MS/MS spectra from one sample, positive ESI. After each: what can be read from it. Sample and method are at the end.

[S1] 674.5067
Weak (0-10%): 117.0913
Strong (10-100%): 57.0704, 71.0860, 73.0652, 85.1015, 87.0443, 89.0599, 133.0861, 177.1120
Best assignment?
Tentatively CCCCCCCCCCCOCCOCCOCCOCCOCCOCCOCCOCCOCCOCCOCCO or a related isomer (C33H68O12, [M+NH4]+). Estimated probability 0.66. Elutes at 673 s.
Ranked candidates for C33H68O12 [M+NH4]+: CCCCCCCCCCCOCCOCCOCCOCCOCCOCCOCCOCCOCCOCCOCCO: 0.66 | something else: 0.34
Peaks: 57.0704 C4H9+ | 71.0860 C5H11+ | 73.0652 C4H9O+ | 85.1015 C6H13+ | 87.0443 C4H7O2+ | 89.0599 C4H9O2+ | 117.0913 C6H13O2+ | 133.0861 C6H13O3+ | 177.1120 C8H17O4+

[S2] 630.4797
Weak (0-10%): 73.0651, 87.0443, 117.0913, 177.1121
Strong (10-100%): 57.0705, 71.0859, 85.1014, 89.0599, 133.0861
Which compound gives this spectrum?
Tentatively CCCCCCCCCCCOCCOCCOCCOCCOCCOCCOCCOCCOCCOCCO or a related isomer (C31H64O11, [M+NH4]+). Estimated probability 0.60. Elutes at 674 s.
Ranked candidates for C31H64O11 [M+NH4]+: CCCCCCCCCCCOCCOCCOCCOCCOCCOCCOCCOCCOCCOCCO: 0.60 | something else: 0.40
Peaks: 57.0705 C4H9+ | 71.0859 C5H11+ | 73.0651 C4H9O+ | 85.1014 C6H13+ | 87.0443 C4H7O2+ | 89.0599 C4H9O2+ | 117.0913 C6H13O2+ | 133.0861 C6H13O3+ | 177.1121 C8H17O4+

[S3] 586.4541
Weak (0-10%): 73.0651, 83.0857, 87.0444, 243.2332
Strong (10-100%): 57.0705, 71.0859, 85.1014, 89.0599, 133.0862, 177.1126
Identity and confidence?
Tentatively CCCCCCCCCCCOCCOCCOCCOCCOCCOCCOCCOCCOCCO or a related isomer (C29H60O10, [M+NH4]+). Estimated probability 0.61. Elutes at 674 s.
Ranked candidates for C29H60O10 [M+NH4]+: CCCCCCCCCCCOCCOCCOCCOCCOCCOCCOCCOCCOCCO: 0.61 | something else: 0.39
Peaks: 57.0705 C4H9+ | 71.0859 C5H11+ | 73.0651 C4H9O+ | 83.0857 C6H11+ | 85.1014 C6H13+ | 87.0444 C4H7O2+ | 89.0599 C4H9O2+ | 133.0862 C6H13O3+ | 177.1126 C8H17O4+ | 243.2332 C15H31O2+

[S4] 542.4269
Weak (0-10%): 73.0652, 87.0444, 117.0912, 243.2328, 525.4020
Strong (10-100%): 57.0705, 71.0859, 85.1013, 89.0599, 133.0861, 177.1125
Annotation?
Tentatively CCCCCCCCCCCOCCOCCOCCOCCOCCOCCOCCOCCO or a related isomer (C27H56O9, [M+NH4]+). Class: Organooxygen compounds. Estimated probability 0.61. Elutes at 676 s.
Ranked candidates for C27H56O9 [M+NH4]+: CCCCCCCCCCCOCCOCCOCCOCCOCCOCCOCCOCCO: 0.61 | something else: 0.39
Peaks: 57.0705 C4H9+ | 71.0859 C5H11+ | 73.0652 C4H9O+ | 85.1013 C6H13+ | 87.0444 C4H7O2+ | 89.0599 C4H9O2+ | 117.0912 C6H13O2+ | 133.0861 C6H13O3+ | 177.1125 C8H17O4+ | 243.2328 C15H31O2+

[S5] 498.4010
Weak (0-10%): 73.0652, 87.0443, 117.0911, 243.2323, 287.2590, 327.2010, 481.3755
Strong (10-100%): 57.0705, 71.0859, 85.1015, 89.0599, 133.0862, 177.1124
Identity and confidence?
Tentatively CCCCCCCCCCCOCCOCCOCCOCCOCCOCCOCCO or a related isomer (C25H52O8, [M+NH4]+). Class: Organooxygen compounds. Estimated probability 0.52. Elutes at 677 s.
Ranked candidates for C25H52O8 [M+NH4]+: CCCCCCCCCCOCC(C)OCCOCCOCCOCCOCCOCCO: 0.30 | CCCCCCCCCCCOCCOCCOCCOCCOCCOCCOCCO: 0.12 | something else: 0.58
Peaks: 57.0705 C4H9+ | 71.0859 C5H11+ | 73.0652 C4H9O+ | 85.1015 C6H13+ | 87.0443 C4H7O2+ | 89.0599 C4H9O2+ | 117.0911 C6H13O2+ | 133.0862 C6H13O3+ | 177.1124 C8H17O4+ | 243.2323 C15H31O2+ | 327.2010 C14H31O8+ | 481.3755 C25H53O8+ loss of NH3

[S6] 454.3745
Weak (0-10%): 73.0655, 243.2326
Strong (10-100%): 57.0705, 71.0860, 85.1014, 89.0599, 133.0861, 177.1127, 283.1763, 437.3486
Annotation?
Tentatively CCCCCCCCCCCOCCOCCOCCOCCOCCOCCO or a related isomer (C23H48O7, [M+NH4]+). Estimated probability 0.67. Elutes at 677 s.
Ranked candidates for C23H48O7 [M+NH4]+: CCCCCCCCCCCOCCOCCOCCOCCOCCOCCO: 0.67 | something else: 0.33
Peaks: 57.0705 C4H9+ | 71.0860 C5H11+ | 73.0655 C4H9O+ | 85.1014 C6H13+ | 89.0599 C4H9O2+ | 133.0861 C6H13O3+ | 177.1127 C8H17O4+ | 243.2326 C15H31O2+ | 283.1763 C12H27O7+ | 437.3486 C23H49O7+ loss of NH3

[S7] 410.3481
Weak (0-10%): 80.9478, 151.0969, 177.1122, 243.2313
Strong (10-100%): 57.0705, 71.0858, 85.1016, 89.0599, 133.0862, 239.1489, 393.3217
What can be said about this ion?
Tentatively 2-[2-[2-[2-(2-undecoxyethoxy)ethoxy]ethoxy]ethoxy]ethanol, CCCCCCCCCCCOCCOCCOCCOCCOCCO or a related isomer (C21H44O6, [M+NH4]+). Estimated probability 0.58. Elutes at 679 s.
Ranked candidates for C21H44O6 [M+NH4]+: 2-[2-[2-[2-(2-undecoxyethoxy)ethoxy]ethoxy]ethoxy]ethanol, CCCCCCCCCCCOCCOCCOCCOCCOCCO: 0.58 | CC(C)CCCCCCCCOCCOCCOCCOCCOCCO: 0.06 | CCCCCCCC(C)CCOCCOCCOCCOCCOCCO: 0.05 | CCC(C)CCCCCCCOCCOCCOCCOCCOCCO: 0.05 | something else: 0.26
Peaks: 57.0705 C4H9+ | 71.0858 C5H11+ | 85.1016 C6H13+ | 151.0969 C6H15O4+ | 239.1489 C10H23O6+ | 393.3217 C21H45O6+ loss of NH3

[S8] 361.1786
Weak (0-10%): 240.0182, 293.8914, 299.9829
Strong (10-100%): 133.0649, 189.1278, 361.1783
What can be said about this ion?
Ion formula probably C22H26NaO3+. This scan alone may not settle the call. Estimated probability 0.80. Elutes at 697 s.
Peaks: 133.0649 C9H9O+ | 189.1278 C13H17O+ | 361.1783 C22H26NaO3+ precursor

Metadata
Organism or sample type: Mus musculus
Mass spectrometer: Q Exactive
Preparation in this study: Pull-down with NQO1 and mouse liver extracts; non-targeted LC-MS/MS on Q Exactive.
Sample metadata: material: liver extract
Dataset: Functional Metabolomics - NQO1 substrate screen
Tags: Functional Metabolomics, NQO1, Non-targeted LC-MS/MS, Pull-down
